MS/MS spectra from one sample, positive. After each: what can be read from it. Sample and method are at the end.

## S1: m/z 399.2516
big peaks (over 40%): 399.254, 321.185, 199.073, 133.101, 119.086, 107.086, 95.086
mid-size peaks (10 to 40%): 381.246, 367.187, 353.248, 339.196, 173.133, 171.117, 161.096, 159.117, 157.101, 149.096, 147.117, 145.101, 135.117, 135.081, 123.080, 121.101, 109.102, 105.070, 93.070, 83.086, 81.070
Best ion formula, uncertain: C25H35O4+. Confidence 0.86. It comes off at 10.5 min.
Peak formulas, by exact mass: 81.070 = C6H9+; 83.086 = C6H11+; 93.070 = C7H9+; 95.086 = C7H11+; 105.070 = C8H9+; 107.086 = C8H11+; 109.102 = C8H13+; 119.086 = C9H11+; 135.117 = C10H15+; 147.117 = C11H15+; 171.117 = C13H15+; 173.133 = C13H17+; 321.185 = C22H25O2+ (C3H10O2 lost); 339.196 = C22H27O3+ (C3H8O lost); 353.248 = C24H33O2+ (CH2O2 lost); 399.254 = C25H35O4+ (precursor)

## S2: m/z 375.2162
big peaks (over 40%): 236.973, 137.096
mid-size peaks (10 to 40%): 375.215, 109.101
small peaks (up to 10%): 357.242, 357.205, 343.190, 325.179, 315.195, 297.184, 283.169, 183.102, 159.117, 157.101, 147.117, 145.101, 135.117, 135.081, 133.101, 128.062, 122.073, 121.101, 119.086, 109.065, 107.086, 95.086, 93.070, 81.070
Composition C22H31O5+; not identified further. Some main peaks are unassigned, so the spectrum may be mixed. It comes off at 10.1 min.

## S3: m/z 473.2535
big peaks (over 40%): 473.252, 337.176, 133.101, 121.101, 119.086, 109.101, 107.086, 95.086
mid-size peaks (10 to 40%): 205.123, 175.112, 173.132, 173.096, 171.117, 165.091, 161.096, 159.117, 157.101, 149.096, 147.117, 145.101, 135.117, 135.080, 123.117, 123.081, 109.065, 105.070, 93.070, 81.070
Composition C27H37O7+; not identified further. Confidence 1.00. It comes off at 9.8 min.
Peak formulas, by exact mass: 81.070 = C6H9+; 93.070 = C7H9+; 95.086 = C7H11+; 105.070 = C8H9+; 107.086 = C8H11+; 109.065 = C7H9O+; 109.101 = C8H13+; 119.086 = C9H11+; 123.117 = C9H15+; 135.117 = C10H15+; 147.117 = C11H15+; 165.091 = C10H13O2+; 171.117 = C13H15+; 173.132 = C13H17+; 175.112 = C12H15O+; 205.123 = C13H17O2+; 473.252 = C27H37O7+ (precursor)

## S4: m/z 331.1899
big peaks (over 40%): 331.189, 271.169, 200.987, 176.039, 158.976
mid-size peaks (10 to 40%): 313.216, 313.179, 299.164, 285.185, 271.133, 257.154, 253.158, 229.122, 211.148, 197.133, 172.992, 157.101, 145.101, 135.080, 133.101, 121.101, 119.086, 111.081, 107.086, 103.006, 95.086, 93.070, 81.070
Composition C20H27O4+; not identified further. Confidence 1.00. It comes off at 10.1 min.
Peak formulas, by exact mass: 81.070 = C6H9+; 93.070 = C7H9+; 95.086 = C7H11+; 107.086 = C8H11+; 111.081 = C7H11O+; 119.086 = C9H11+; 197.133 = C15H17+; 211.148 = C16H19+; 229.122 = C15H17O2+; 253.158 = C18H21O+ (C2H6O3 lost); 257.154 = C17H21O2+ (C3H6O2 lost); 271.133 = C17H19O3+ (C3H8O lost); 271.169 = C18H23O2+ (C2H4O2 lost); 285.185 = C19H25O2+ (CH2O2 lost); 299.164 = C19H23O3+ (CH4O lost); 331.189 = C20H27O4+ (precursor)

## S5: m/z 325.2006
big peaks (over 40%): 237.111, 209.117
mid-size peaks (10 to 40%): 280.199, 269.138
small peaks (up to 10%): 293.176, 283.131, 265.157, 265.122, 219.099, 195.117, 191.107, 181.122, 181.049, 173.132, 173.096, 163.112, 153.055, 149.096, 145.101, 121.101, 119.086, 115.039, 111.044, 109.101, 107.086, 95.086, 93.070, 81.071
Ion C18H29O5+, likely [M+H]+ of C18H28O5; structure open. Confidence 0.80. It comes off at 10.1 min.
Peak formulas, by exact mass: 95.086 = C7H11+; 107.086 = C8H11+; 111.044 = C6H7O2+; 153.055 = C8H9O3+; 181.049 = C9H9O4+; 181.122 = C11H17O2+; 191.107 = C12H15O2+; 195.117 = C15H15+; 209.117 = C12H17O3+; 269.138 = C14H21O5+ (C4H8 lost); 293.176 = C17H25O4+ (CH4O lost)

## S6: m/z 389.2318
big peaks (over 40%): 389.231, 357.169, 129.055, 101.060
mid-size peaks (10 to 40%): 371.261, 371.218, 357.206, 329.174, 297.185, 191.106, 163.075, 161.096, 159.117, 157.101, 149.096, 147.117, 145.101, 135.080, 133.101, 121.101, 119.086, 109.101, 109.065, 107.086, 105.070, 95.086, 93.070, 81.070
Best ion formula, uncertain: C23H33O5+. Confidence 0.72. It comes off at 10.3 min.
Peak formulas, by exact mass: 81.070 = C6H9+; 93.070 = C7H9+; 95.086 = C7H11+; 101.060 = C5H9O2+; 105.070 = C8H9+; 107.086 = C8H11+; 109.065 = C7H9O+; 109.101 = C8H13+; 119.086 = C9H11+; 129.055 = C6H9O3+; 147.117 = C11H15+; 163.075 = C10H11O2+; 191.106 = C12H15O2+; 297.185 = C20H25O2+ (C3H8O3 lost); 329.174 = C20H25O4+ (C3H8O lost); 357.206 = C22H29O4+ (CH4O lost); 389.231 = C23H33O5+ (precursor)

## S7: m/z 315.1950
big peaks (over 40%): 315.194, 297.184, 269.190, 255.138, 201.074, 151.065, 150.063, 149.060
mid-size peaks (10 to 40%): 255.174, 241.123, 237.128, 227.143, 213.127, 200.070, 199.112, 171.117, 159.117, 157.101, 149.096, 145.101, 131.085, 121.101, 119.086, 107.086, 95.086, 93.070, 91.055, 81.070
Losses from the precursor: H2O to 297.184, CH2O2 to 269.190, C2H4O2 to 255.174. Low-mass fragments fit 171.117 C13H15+, 131.085 C10H11+, 119.086 C9H11+, 107.086 C8H11+, 95.086 C7H11+, 93.070 C7H9+, 91.055 C7H7+, 81.070 C6H9+. Commonly read as 91.055 (benzyl or tropylium), though other structures fit. No confident formula. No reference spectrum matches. It comes off at 9.8 min.

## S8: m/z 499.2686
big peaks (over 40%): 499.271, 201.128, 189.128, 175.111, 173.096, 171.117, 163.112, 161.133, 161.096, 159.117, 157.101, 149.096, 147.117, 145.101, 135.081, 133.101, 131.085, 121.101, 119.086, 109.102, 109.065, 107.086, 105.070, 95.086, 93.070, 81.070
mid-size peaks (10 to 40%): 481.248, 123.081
Best ion formula, uncertain: C29H39O7+. Confidence 0.88. It comes off at 9.8 min.
Peak formulas, by exact mass: 81.070 = C6H9+; 93.070 = C7H9+; 95.086 = C7H11+; 105.070 = C8H9+; 107.086 = C8H11+; 109.065 = C7H9O+; 109.102 = C8H13+; 119.086 = C9H11+; 131.085 = C10H11+; 147.117 = C11H15+; 161.133 = C12H17+; 163.112 = C11H15O+; 171.117 = C13H15+; 175.111 = C12H15O+; 189.128 = C13H17O+; 201.128 = C14H17O+; 499.271 = C29H39O7+ (precursor)

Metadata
Source given for the study: environmental samples
Instrument: Q Exactive
Preparation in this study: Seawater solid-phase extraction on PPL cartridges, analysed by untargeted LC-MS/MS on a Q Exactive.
Material: coastal sea water DOM
Extract: PPL solid-phase extraction
Study: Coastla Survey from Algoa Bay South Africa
